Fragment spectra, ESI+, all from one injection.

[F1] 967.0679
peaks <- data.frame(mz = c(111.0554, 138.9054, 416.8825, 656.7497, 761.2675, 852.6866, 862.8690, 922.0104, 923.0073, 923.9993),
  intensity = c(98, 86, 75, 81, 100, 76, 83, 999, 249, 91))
Neutral losses: C2H7N to 922.0104. Small ions: 111.0554 C5H7N2O+. No formula scored well. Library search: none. Elutes at 1.0 min.

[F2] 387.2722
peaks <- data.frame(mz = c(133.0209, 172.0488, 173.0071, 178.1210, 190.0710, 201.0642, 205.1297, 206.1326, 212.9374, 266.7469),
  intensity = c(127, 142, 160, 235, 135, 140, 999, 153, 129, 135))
Best ion formula, uncertain: C20H36N4NaO2+. A better scan would help confirm this. Elutes at 4.1 min.

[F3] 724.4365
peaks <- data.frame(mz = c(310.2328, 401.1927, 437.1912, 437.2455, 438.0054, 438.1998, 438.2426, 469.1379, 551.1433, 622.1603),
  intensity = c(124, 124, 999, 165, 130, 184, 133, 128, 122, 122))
No formula scored well. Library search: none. Elutes at 6.2 min.

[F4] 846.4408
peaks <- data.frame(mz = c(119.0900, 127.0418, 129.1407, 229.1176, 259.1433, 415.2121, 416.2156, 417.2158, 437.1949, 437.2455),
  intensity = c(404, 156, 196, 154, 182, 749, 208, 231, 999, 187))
Best ion formula, uncertain: C48H64NO12+. Another ion of the same compound would help confirm this. Elutes at 6.2 min.

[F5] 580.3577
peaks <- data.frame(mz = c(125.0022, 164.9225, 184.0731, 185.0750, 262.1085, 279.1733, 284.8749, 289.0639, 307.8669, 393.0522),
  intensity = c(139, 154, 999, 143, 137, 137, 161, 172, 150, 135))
Best ion formula, uncertain: C28H55NO9P+. A better scan would help confirm this. Elutes at 7.2 min.

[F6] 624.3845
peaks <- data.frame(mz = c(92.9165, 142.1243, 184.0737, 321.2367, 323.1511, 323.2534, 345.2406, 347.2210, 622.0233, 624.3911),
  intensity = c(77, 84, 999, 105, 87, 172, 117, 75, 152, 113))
Best ion formula, uncertain: C30H59NO10P+. A better scan would help confirm this. Elutes at 7.7 min.
Peaks: 184.0737 = C5H15NO4P+; 624.3911 = C30H59NO10P+ precursor

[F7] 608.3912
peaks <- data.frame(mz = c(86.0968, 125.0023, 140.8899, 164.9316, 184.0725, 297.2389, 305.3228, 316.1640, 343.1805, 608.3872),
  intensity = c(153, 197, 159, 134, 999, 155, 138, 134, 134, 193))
Best ion formula, uncertain: C30H59NO9P+. Elutes at 7.8 min.

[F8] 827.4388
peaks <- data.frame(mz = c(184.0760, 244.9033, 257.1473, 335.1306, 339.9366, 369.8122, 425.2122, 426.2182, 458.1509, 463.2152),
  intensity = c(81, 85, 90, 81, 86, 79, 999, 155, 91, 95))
Best ion formula, uncertain: C40H68NaO16+. A better scan would help confirm this. Elutes at 8.0 min.
Peaks: 335.1306 = C12H24NaO9+

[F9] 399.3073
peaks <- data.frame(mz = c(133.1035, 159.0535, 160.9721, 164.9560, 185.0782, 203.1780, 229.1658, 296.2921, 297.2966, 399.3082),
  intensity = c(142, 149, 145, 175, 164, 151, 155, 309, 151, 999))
No formula scored well. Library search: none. Elutes at 8.2 min.

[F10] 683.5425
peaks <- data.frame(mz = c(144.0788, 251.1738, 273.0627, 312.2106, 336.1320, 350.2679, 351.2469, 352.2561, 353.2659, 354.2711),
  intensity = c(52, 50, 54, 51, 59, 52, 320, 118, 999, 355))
Composition C38H76NaO8+; not identified further. A better scan would help confirm this. Elutes at 8.5 min.
Peaks: 353.2659 = C19H38NaO4+

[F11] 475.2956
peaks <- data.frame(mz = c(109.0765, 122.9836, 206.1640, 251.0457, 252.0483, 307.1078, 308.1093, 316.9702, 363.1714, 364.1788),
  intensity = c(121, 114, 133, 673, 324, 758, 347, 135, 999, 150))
Best ion formula, uncertain: C28H44O4P+. Class: Organic phosphoric acids and derivatives. Elutes at 8.7 min.
Peaks: 122.9836 = C2H4O4P+; 251.0457 = C12H12O4P+; 307.1078 = C16H20O4P+; 363.1714 = C20H28O4P+; 364.1788 = C20H29O4P+•
Structure candidates for C28H43O4P [M+H]+, most likely first: CC(C)(C)CC(C)(C)c1ccc(OP(=O)(O)Oc2ccc(C(C)(C)CC(C)(C)C)cc2)cc1, p=21%; bis(4-tert-butylphenyl) 2-ethylhexyl phosphate, CCCCC(CC)COP(=O)(Oc1ccc(C(C)(C)C)cc1)Oc1ccc(C(C)(C)C)cc1, p=7%; bis(2,4-ditert-butylphenyl) hydrogen phosphate, CC(C)(C)c1ccc(OP(=O)(O)Oc2ccc(C(C)(C)C)cc2C(C)(C)C)c(C(C)(C)C)c1, p=7%; 2-hexyldecyl diphenyl phosphate, CCCCCCCCC(CCCCCC)COP(=O)(Oc1ccccc1)Oc1ccccc1, p=5%; bis(4-octylphenyl) hydrogen phosphate, CCCCCCCCc1ccc(OP(=O)(O)Oc2ccc(CCCCCCCC)cc2)cc1, p=4%; not listed, p=56%

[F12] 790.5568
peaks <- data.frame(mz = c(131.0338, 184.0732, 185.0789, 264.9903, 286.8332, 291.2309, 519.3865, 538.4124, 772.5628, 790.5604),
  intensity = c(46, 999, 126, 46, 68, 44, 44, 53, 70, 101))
Likely formula C42H80NO10P ([M+H]+, ion C42H81NO10P+). Class: Glycerophospholipids. Elutes at 9.1 min.
Peaks: 131.0338 = C5H7O4+; 184.0732 = C5H15NO4P+; 264.9903 = C11H6O6P+; 291.2309 = C19H31O2+; 538.4124 = C31H56NO6+; 790.5604 = C42H81NO10P+ precursor

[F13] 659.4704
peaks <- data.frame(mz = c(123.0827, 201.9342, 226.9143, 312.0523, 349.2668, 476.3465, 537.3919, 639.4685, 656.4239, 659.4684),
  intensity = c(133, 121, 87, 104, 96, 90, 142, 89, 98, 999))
Best ion formula, uncertain: C34H68NaO10+. Another ion of the same compound would help confirm this. Elutes at 9.6 min.

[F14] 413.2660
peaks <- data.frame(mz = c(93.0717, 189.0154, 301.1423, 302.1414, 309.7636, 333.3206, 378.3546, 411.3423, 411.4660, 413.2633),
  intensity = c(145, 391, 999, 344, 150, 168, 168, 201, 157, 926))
[M+Na]+ of C24H38O4; a weak lead is Dioctyl Phthalate, CCCCCCCCOC(=O)c1ccccc1C(=O)OCCCCCCCC or something close to it. Elutes at 9.9 min.

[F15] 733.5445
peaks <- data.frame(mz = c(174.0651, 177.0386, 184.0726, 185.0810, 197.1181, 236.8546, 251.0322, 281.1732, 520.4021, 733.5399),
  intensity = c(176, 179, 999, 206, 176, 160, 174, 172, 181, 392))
Best ion formula, uncertain: C39H78N2O8P+. Elutes at 10.1 min.
Peaks: 184.0726 = C5H15NO4P+; 185.0810 = C9H13O4+; 197.1181 = C11H17O3+; 251.0322 = C8H12O7P+; 281.1732 = C16H25O4+

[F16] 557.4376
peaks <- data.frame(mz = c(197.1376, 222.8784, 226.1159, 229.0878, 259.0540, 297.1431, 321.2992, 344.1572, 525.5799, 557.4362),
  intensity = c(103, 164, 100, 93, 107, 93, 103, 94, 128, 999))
Best ion formula, uncertain: C30H62NaO7+. Another ion of the same compound would help confirm this. Elutes at 10.2 min.

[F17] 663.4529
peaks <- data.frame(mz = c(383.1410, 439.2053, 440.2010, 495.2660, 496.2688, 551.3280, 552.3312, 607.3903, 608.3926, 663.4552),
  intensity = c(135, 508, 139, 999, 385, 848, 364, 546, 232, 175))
[M+H]+ of C42H63O4P; a weak lead is Tris(2,4-di-tert-butylphenyl)phosphate, CC(C)(C)c1ccc(OP(=O)(Oc2ccc(C(C)(C)C)cc2C(C)(C)C)Oc2ccc(C(C)(C)C)cc2C(C)(C)C)c(C(C)(C)C)c1 or something close to it. Class: Organic phosphoric acids and derivatives. Elutes at 10.4 min.
Peaks: 383.1410 = C22H24O4P+; 439.2053 = C26H32O4P+; 495.2660 = C30H40O4P+; 551.3280 = C34H48O4P+; 607.3903 = C38H56O4P+; 663.4552 = C42H64O4P+ precursor
Structure candidates for C42H63O4P [M+H]+, most likely first: Tris(2,4-di-tert-butylphenyl)phosphate, CC(C)(C)c1ccc(OP(=O)(Oc2ccc(C(C)(C)C)cc2C(C)(C)C)Oc2ccc(C(C)(C)C)cc2C(C)(C)C)c(C(C)(C)C)c1, p=20%; tris(2,5-ditert-butylphenyl) phosphate, CC(C)(C)c1ccc(C(C)(C)C)c(OP(=O)(Oc2cc(C(C)(C)C)ccc2C(C)(C)C)Oc2cc(C(C)(C)C)ccc2C(C)(C)C)c1, p=3%; tris(2,6-ditert-butylphenyl) phosphate, CC(C)(C)c1cccc(C(C)(C)C)c1OP(=O)(Oc1c(C(C)(C)C)cccc1C(C)(C)C)Oc1c(C(C)(C)C)cccc1C(C)(C)C, p=3%; not listed, p=74%

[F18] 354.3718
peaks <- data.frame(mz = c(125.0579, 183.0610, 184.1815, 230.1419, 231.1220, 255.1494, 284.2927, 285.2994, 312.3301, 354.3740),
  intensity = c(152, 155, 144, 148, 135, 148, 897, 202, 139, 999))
Best ion formula, uncertain: C23H48NO+. A better scan would help confirm this. Some main peaks are unassigned, so the spectrum may be mixed. Elutes at 10.4 min.

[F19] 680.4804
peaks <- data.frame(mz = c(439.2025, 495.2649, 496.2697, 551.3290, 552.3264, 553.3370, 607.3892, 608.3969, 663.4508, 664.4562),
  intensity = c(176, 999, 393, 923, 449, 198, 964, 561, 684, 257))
Best ion formula, uncertain: C42H67NO4P+. Class: Organic phosphoric acids and derivatives. Elutes at 10.4 min.
Peaks: 439.2025 = C26H32O4P+; 495.2649 = C30H40O4P+; 551.3290 = C34H48O4P+; 552.3264 = C33H47NO4P+; 607.3892 = C38H56O4P+; 608.3969 = C38H57O4P+•; 663.4508 = C42H64O4P+

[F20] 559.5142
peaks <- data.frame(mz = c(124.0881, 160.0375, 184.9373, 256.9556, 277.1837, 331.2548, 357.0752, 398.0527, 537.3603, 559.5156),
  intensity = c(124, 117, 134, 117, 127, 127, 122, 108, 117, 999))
Best ion formula, uncertain: C34H68N2NaO2+. Another ion of the same compound would help confirm this. Elutes at 10.9 min.

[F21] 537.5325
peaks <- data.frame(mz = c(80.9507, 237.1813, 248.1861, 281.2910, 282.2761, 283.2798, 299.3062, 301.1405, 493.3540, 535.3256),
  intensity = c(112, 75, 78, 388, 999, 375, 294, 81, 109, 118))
Best ion formula, uncertain: C34H69N2O2+. A better scan would help confirm this. Some main peaks are unassigned, so the spectrum may be mixed. Elutes at 10.9 min.

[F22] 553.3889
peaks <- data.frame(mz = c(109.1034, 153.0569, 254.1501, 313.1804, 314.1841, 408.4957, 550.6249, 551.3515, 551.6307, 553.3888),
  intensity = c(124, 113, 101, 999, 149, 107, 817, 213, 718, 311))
Best ion formula, uncertain: C33H54NaO5+. A better scan would help confirm this. Some main peaks are unassigned, so the spectrum may be mixed. Elutes at 11.1 min.

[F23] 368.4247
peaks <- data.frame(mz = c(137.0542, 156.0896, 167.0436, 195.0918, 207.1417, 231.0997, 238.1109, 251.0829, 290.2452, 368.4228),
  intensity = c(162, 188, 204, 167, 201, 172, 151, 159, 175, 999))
Best ion formula, uncertain: C25H54N+. Some main peaks are unassigned, so the spectrum may be mixed. Elutes at 11.2 min.

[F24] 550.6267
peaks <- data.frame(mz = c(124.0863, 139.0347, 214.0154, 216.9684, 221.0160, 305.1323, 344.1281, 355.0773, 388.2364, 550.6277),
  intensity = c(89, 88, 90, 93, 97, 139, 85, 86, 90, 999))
Best ion formula, uncertain: C38H80N+. A better scan would help confirm this. Elutes at 12.4 min.

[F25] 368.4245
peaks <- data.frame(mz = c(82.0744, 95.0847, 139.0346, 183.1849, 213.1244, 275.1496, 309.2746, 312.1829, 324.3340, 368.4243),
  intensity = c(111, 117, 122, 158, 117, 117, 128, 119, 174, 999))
Best ion formula, uncertain: C25H54N+. Some main peaks are unassigned, so the spectrum may be mixed. Elutes at 12.7 min.

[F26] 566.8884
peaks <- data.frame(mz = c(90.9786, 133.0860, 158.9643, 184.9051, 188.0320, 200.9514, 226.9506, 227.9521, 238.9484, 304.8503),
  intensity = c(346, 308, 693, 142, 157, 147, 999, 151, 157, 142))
Reads as inorganic or metal-containing ion. A better scan would help confirm this. Elutes at 13.2 min.

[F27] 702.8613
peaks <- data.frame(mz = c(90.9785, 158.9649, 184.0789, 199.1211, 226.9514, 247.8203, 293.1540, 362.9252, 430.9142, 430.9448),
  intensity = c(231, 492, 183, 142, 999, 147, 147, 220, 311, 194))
Reads as salt cluster ion (C7H14O21P2Na9+). A better scan would help confirm this. Elutes at 13.2 min.

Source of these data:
Organism or sample type: Mus musculus
Instrument: maXis
Study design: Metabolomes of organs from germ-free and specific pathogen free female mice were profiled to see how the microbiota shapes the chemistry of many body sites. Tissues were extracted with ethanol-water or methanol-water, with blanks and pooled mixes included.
Sample metadata: method: extraction ethanol-water (9:1); C18 positive ESI; genotype: germ free; sex: female; health: healthy; extract: ethanol-water (9:1)
Data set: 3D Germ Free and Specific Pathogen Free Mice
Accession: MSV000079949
